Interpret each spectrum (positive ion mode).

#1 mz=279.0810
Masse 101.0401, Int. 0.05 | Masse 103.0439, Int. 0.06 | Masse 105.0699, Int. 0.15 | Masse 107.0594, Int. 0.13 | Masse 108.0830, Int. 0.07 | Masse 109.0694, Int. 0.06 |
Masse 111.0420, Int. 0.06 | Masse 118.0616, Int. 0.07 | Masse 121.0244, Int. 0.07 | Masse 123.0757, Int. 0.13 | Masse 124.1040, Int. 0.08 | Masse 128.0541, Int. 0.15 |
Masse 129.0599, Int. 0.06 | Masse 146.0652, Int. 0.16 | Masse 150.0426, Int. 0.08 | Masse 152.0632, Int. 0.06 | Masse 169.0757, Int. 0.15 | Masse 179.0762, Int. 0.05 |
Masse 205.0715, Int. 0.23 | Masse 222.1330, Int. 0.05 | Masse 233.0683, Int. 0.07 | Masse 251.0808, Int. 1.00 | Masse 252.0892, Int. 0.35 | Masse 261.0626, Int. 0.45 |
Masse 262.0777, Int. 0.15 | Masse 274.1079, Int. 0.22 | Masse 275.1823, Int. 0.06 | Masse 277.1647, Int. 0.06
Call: Ion formula probably C16H11N2O3+. This scan alone may not settle the call. Retention time: 14.9 min.

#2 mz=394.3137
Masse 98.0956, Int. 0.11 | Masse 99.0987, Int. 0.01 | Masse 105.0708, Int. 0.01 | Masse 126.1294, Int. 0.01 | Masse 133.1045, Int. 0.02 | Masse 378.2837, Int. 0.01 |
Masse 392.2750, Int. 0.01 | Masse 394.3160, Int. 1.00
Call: Ion C27H40NO+, likely [M+H]+ of C27H39NO; structure open. Estimated probability 0.77. Retention time: 15.0 min.
Assigned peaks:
  98.0956 = C6H12N+
  105.0708 = C8H9+
  126.1294 = C8H16N+
  378.2837 = C26H36NO+ (loss of CH4)

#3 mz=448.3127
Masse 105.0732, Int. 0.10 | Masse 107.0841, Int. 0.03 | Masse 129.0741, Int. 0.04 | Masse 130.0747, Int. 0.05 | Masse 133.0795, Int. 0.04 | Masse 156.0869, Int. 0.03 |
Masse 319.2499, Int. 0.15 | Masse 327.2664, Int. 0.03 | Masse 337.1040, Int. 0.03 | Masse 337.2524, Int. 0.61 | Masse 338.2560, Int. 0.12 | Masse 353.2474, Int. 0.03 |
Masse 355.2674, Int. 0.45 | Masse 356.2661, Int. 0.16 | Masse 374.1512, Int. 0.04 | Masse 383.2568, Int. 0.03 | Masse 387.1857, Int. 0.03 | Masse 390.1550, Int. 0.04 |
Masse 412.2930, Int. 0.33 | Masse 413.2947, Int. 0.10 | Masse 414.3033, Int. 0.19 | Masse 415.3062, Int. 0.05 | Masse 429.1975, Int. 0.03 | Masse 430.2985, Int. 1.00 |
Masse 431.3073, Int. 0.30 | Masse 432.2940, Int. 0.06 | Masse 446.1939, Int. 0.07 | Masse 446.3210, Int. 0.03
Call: The ion is C26H42NO5+. Likely class: Steroids and steroid derivatives. This scan alone may not settle the call. Estimated probability 0.96. Retention time: 15.4 min.
Assigned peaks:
  319.2499 = C17H35O5+
  337.2524 = C24H33O+
  355.2674 = C24H35O2+ (loss of C2H7NO3)
  430.2985 = C26H40NO4+ (loss of H2O)

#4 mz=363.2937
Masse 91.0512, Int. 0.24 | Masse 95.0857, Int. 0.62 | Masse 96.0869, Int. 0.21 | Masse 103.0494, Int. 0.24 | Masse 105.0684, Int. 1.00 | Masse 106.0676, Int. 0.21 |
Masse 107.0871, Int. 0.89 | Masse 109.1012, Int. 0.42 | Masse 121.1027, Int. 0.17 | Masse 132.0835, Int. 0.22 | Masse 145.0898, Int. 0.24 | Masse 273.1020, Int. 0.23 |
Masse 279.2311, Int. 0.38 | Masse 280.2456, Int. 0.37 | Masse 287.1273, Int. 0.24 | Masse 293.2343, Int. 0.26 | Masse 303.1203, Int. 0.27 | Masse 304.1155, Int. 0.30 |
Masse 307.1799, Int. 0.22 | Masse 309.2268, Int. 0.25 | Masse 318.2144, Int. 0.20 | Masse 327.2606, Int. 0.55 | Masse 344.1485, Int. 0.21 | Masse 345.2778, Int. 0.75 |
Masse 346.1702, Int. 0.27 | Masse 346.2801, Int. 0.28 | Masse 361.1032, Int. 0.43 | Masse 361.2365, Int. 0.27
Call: Ion formula probably C23H39O3+. Some main peaks are unassigned, so the spectrum may be mixed. Retention time: 15.6 min.

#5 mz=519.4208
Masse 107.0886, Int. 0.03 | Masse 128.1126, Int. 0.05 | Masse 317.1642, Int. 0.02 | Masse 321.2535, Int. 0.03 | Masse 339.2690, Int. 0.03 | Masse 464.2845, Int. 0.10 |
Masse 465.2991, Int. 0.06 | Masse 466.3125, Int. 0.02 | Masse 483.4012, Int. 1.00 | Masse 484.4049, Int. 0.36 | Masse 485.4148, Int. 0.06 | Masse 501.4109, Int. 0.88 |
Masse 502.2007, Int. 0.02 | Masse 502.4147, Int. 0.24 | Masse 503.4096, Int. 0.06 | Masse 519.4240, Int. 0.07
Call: Losses from the precursor: H2O to 501.4109, 2 H2O to 483.4012. Ranked ion formulas (unconfirmed): C36H55O2+ (61% of fragment height). Assuming C36H55O2+: peaks explained: 501.4109 C36H53O+, 483.4012 C36H51+. Retention time: 15.7 min.

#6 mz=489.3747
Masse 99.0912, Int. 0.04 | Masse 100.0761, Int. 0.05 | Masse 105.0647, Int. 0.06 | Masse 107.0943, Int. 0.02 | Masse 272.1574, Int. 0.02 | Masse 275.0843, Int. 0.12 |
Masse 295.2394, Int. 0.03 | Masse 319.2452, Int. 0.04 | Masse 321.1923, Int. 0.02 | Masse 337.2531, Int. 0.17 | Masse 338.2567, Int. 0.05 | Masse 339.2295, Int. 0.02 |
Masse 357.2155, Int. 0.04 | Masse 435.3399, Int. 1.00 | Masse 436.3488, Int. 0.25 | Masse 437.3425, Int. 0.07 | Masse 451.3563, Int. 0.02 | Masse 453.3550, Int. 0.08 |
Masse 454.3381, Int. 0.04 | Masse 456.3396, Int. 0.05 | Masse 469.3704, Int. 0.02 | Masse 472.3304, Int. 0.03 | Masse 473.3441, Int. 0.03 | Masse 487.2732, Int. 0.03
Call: Ion formula probably C29H49N2O4+. Estimated probability 0.51. Retention time: 16.3 min.
Assigned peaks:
  100.0761 = C5H10NO+
  105.0647 = C3H9N2O2+
  435.3399 = C29H43N2O+ (loss of 3 H2O)

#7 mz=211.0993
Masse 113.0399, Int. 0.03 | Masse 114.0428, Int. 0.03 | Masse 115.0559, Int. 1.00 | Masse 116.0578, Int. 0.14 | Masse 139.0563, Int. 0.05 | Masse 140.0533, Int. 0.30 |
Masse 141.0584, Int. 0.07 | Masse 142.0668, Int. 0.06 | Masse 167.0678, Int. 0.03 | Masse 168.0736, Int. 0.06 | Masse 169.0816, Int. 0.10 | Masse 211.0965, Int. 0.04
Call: Ranked ion formulas (unconfirmed): C12H11N4+ (48% of fragment height); C11H15O4+ (37% of fragment height). Retention time: 16.3 min.

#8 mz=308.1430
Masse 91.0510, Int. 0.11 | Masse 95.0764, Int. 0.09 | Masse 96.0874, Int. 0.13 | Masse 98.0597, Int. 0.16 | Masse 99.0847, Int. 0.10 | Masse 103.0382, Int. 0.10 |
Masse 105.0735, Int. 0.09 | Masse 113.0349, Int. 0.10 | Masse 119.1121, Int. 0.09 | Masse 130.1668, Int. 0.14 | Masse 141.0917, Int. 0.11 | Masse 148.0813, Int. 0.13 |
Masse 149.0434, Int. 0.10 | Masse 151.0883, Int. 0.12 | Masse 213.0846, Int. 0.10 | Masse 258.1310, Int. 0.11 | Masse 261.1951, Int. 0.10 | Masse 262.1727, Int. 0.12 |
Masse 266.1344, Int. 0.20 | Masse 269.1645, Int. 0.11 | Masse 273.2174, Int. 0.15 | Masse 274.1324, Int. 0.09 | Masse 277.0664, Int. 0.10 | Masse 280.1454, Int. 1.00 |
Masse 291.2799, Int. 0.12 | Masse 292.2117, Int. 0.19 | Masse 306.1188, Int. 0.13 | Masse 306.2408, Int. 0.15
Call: Losses from the precursor: CO to 280.1454. By mass alone: 103.0382 C4H7O3+. Retention time: 16.3 min.

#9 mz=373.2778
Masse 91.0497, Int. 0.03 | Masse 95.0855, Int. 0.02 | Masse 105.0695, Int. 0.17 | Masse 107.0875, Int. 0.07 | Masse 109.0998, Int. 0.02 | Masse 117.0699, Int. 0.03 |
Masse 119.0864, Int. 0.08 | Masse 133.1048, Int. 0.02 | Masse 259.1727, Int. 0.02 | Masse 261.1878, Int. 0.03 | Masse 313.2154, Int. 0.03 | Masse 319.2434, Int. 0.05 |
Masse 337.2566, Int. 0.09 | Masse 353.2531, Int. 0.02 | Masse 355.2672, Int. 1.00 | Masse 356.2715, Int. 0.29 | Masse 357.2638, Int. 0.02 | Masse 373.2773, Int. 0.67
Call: The ion is C24H37O3+. This scan alone may not settle the call. Estimated probability 0.90. Retention time: 16.4 min.
Assigned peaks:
  105.0695 = C8H9+
  107.0875 = C8H11+
  119.0864 = C9H11+
  319.2434 = C24H31+ (loss of 3 H2O)
  337.2566 = C24H33O+ (loss of 2 H2O)
  355.2672 = C24H35O2+ (loss of H2O)
  373.2773 = C24H37O3+ (precursor)

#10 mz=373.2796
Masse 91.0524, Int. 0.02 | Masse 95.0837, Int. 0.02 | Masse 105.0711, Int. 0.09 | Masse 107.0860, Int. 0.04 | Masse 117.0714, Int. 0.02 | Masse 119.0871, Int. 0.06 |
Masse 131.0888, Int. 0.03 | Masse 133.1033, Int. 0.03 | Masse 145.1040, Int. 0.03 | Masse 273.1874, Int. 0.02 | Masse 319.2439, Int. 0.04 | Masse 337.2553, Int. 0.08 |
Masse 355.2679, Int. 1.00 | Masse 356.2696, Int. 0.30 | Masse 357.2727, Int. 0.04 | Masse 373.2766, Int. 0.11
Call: Ion formula probably C24H37O3+. This scan alone may not settle the call. Estimated probability 0.69. Retention time: 16.5 min.
Assigned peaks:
  105.0711 = C8H9+
  107.0860 = C8H11+
  119.0871 = C9H11+
  319.2439 = C24H31+ (loss of 3 H2O)
  337.2553 = C24H33O+ (loss of 2 H2O)
  355.2679 = C24H35O2+ (loss of H2O)
  373.2766 = C24H37O3+ (precursor)

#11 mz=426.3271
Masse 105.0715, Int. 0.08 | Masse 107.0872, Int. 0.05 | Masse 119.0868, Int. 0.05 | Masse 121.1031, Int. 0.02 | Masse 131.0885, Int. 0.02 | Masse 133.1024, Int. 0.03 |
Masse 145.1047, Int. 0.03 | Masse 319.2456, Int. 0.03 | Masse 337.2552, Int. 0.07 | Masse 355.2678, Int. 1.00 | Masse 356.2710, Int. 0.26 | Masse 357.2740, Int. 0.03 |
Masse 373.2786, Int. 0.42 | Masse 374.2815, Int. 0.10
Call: [M+NH4]+ of C24H40O5; probably cholic acid, CC(CCC(=O)O)C1CCC2C3C(O)CC4CC(O)CCC4(C)C3CC(O)C12C or a near isomer. Likely class: Steroids and steroid derivatives. Estimated probability 0.86. Retention time: 16.5 min.
Structure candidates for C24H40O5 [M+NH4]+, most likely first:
  cholic acid, CC(CCC(=O)O)C1CCC2C3C(O)CC4CC(O)CCC4(C)C3CC(O)C12C: 0.27
  avicholic acid, CC(CCC(=O)O)C1C(O)CC2C3C(O)CC4CC(O)CCC4(C)C3CCC21C: 0.09
  1,3,12-Trihydroxycholan-24-oic acid, CC(CCC(=O)O)C1CCC2C3CCC4CC(O)CC(O)C4(C)C3CC(O)C12C: 0.08
  Cygnocholic acid, CC(CCC(=O)O)C1CC(O)C2C3C(O)CC4CC(O)CCC4(C)C3CCC12C: 0.06
  1beta,3alpha,7alpha-Trihydroxy-5beta-cholan-24-oic Acid, CC(CCC(=O)O)C1CCC2C3C(O)CC4CC(O)CC(O)C4(C)C3CCC12C: 0.06
  not listed: 0.44
Assigned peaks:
  105.0715 = C8H9+
  107.0872 = C8H11+
  119.0868 = C9H11+
  337.2552 = C24H33O+ (loss of H11NO4)
  355.2678 = C24H35O2+ (loss of H9NO3)
  373.2786 = C24H37O3+ (loss of 2 H2O + NH3)

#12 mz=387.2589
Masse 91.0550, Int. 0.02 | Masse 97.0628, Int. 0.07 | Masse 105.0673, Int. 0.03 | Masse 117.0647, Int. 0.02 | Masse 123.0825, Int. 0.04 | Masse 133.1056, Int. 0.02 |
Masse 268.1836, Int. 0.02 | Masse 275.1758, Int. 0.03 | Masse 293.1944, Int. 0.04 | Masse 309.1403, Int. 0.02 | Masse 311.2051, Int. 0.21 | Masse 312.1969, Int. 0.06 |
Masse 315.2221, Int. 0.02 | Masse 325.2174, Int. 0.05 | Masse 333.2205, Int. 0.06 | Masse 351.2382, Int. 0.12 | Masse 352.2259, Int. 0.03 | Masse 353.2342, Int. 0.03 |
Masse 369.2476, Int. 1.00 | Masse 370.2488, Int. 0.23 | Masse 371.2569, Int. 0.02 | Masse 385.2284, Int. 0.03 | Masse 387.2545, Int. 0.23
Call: Ion formula probably C24H35O4+. The call may need more than this one scan. Retention time: 17.1 min.

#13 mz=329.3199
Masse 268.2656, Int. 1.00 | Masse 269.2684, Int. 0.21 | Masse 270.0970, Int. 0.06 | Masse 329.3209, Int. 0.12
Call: [M+H]+ of C19H40N2O2; probably N,N-dimethyl-3-(tetradecanoylamino)propan-1-amine oxide, CCCCCCCCCCCCCC(=O)NCCC[N+](C)(C)[O-] or a near isomer. Estimated probability 0.74. Retention time: 17.4 min.
Structure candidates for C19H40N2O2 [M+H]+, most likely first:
  N,N-dimethyl-3-(tetradecanoylamino)propan-1-amine oxide, CCCCCCCCCCCCCC(=O)NCCC[N+](C)(C)[O-]: 0.74
  not listed: 0.26
Assigned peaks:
  268.2656 = C17H34NO+ (loss of C2H7NO)

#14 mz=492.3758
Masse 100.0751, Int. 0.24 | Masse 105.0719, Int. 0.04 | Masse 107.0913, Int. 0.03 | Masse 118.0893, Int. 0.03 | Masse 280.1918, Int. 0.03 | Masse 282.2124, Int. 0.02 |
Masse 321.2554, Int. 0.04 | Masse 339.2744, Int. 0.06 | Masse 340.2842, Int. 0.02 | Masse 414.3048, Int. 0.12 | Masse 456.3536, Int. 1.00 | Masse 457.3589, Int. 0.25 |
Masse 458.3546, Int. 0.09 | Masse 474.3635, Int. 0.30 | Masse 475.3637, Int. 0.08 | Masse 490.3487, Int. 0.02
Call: Ion C29H50NO5+, likely [M+H]+ of C29H49NO5; structure open. Retention time: 17.6 min.

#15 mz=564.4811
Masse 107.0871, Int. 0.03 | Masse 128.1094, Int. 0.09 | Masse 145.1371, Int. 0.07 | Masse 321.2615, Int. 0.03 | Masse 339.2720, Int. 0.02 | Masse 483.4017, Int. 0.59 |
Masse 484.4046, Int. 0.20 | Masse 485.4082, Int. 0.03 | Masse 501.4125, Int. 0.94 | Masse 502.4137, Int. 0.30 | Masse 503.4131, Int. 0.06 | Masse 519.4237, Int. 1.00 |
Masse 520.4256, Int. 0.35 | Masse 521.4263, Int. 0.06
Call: Losses from the precursor: C2H7N to 519.4237. Ranked ion formulas (unconfirmed): C38H62NO2+ (86% of fragment height). The first would be C38H61NO2 as [M+H]+. Assuming C38H62NO2+: assigned ions: 519.4237 C36H55O2+, 501.4125 C36H53O+, 483.4017 C36H51+. Retention time: 17.8 min.

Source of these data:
Species: Micromonospora craterilacus
Mass spectrometer: micrOTOF-Q II
Preparation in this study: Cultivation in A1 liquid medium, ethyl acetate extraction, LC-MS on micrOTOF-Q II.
Sample metadata: medium: A1 liquid medium; material: culture extract; extract: ethyl acetate
Project: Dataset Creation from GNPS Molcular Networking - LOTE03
Keywords: Marine, Bacteria
Accession: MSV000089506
